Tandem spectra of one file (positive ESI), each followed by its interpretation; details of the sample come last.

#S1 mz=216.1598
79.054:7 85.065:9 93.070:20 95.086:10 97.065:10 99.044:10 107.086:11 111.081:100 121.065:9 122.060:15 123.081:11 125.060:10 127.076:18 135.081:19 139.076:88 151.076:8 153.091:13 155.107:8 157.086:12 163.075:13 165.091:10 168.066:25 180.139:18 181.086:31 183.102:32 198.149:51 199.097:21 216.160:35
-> Likely formula C11H21NO3 ([M+H]+, ion C11H22NO3+). Confidence 0.74. Retention 141 s.
Peak formulas, by exact mass: 79.054 C6H7+; 85.065 C5H9O+; 93.070 C7H9+; 95.086 C7H11+; 97.065 C6H9O+; 99.044 C5H7O2+; 107.086 C8H11+; 111.081 C7H11O+; 121.065 C8H9O+; 123.081 C8H11O+; 127.076 C7H11O2+; 135.081 C9H11O+; 139.076 C8H11O2+; 153.091 C9H13O2+; 155.107 C9H15O2+; 157.086 C8H13O3+; 180.139 C11H18NO+; 198.149 C11H20NO2+; 216.160 C11H22NO3+ (precursor)

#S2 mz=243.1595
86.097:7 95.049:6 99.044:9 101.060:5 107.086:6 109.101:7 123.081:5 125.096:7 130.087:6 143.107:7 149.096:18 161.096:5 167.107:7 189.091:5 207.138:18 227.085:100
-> Likely formula C13H22O4 ([M+H]+, ion C13H23O4+). Some main peaks are unassigned, so the spectrum may be mixed. Retention 144 s.

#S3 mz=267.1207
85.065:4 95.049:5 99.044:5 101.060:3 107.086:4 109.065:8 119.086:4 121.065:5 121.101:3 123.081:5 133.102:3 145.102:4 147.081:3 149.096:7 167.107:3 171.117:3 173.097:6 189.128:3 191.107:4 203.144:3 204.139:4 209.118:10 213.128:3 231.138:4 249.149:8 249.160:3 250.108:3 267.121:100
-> Likely formula C12H20O5 ([M+Na]+, ion C12H20NaO5+). A better scan would help confirm this. Confidence 0.75. Retention 143 s.
Peak formulas, by exact mass: 85.065 C5H9O+; 95.049 C6H7O+; 99.044 C5H7O2+; 101.060 C5H9O2+; 107.086 C8H11+; 109.065 C7H9O+; 119.086 C9H11+; 121.065 C8H9O+; 121.101 C9H13+; 123.081 C8H11O+; 133.102 C10H13+; 145.102 C11H13+; 147.081 C10H11O+; 149.096 C10H13O+; 167.107 C10H15O2+; 173.097 C12H13O+; 191.107 C12H15O2+; 209.118 C12H17O3+; 267.121 C12H20NaO5+ (precursor)

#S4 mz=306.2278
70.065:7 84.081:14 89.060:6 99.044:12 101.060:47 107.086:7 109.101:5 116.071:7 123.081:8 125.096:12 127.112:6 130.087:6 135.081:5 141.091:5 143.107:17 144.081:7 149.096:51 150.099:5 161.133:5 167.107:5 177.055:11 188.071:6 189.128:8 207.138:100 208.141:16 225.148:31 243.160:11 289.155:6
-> Likely formula C15H28O5 ([M+NH4]+, ion C15H32NO5+). Confidence 0.84. Retention 143 s.
Peak formulas, by exact mass: 89.060 C4H9O2+; 99.044 C5H7O2+; 101.060 C5H9O2+; 107.086 C8H11+; 109.101 C8H13+; 123.081 C8H11O+; 125.096 C8H13O+; 127.112 C8H15O+; 135.081 C9H11O+; 141.091 C8H13O2+; 143.107 C8H15O2+; 149.096 C10H13O+; 161.133 C12H17+; 167.107 C10H15O2+; 189.128 C13H17O+; 207.138 C13H19O2+; 225.148 C13H21O3+; 243.160 C13H23O4+

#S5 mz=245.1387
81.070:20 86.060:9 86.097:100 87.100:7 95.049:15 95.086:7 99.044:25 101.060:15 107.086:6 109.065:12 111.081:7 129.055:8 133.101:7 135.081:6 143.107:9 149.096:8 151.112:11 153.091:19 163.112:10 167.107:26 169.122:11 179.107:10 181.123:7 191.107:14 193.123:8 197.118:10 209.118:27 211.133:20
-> Losses from the precursor: 2 H2O to 209.118, 3 H2O to 191.107. Small ions: 169.122 C10H17O2+, 151.112 C10H15O+, 143.107 C8H15O2+, 129.055 C6H9O3+, 111.081 C7H11O+, 109.065 C7H9O+, 107.086 C8H11+, 101.060 C5H9O2+, 99.044 C5H7O2+, 95.086 C7H11+, 95.049 C6H7O+, 86.097 C5H12N+, 86.060 C4H8NO+, 81.070 C6H9+. Often a marker: 86.097 (leucine or isoleucine immonium); isomers are possible. Formula: undetermined. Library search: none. Retention 142 s.

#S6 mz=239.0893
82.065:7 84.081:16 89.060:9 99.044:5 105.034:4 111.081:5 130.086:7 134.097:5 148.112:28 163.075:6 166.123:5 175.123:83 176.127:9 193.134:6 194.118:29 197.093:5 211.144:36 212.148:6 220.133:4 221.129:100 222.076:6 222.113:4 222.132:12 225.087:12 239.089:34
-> Small ions: 134.097 C9H12N+, 130.086 C6H12NO2+, 89.060 C4H9O2+, 84.081 C5H10N+, 82.065 C5H8N+. Often a marker: 84.081 (lysine or pipecolate immonium); isomers are possible. Formula: undetermined. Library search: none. Retention 142 s.

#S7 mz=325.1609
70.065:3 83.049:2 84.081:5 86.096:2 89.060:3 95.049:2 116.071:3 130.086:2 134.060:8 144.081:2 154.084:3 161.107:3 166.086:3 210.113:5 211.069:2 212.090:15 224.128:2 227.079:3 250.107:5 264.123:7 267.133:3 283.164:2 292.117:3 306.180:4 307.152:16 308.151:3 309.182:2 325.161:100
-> Losses from the precursor: H2O to 307.152. Small ions: 130.086 C6H12NO2+, 116.071 C5H10NO2+, 95.049 C6H7O+, 89.060 C4H9O2+, 86.096 C5H12N+, 84.081 C5H10N+, 83.049 C5H7O+, 70.065 C4H8N+. Often a marker: 89.060 (polyethylene glycol unit), 84.081 (lysine or pipecolate immonium), 70.065 (proline immonium); isomers are possible. Tentative formulas, best first: C12H25N2O8+ (55% of fragment height). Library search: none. Retention 141 s.

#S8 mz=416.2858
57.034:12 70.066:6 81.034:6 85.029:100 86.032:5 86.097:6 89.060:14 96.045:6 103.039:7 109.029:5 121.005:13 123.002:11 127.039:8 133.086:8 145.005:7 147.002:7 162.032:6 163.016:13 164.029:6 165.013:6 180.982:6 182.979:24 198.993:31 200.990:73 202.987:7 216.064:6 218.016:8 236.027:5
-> Tentative composition C18H42NO9+. A better scan would help confirm this. Retention 144 s.

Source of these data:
Source: Homo sapiens
MS platform: Q Exactive
Study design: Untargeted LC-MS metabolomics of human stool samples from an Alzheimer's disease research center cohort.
Material: stool
Project: U19 Stanford ADRC Samples
Keywords: metabolomics, stool samples
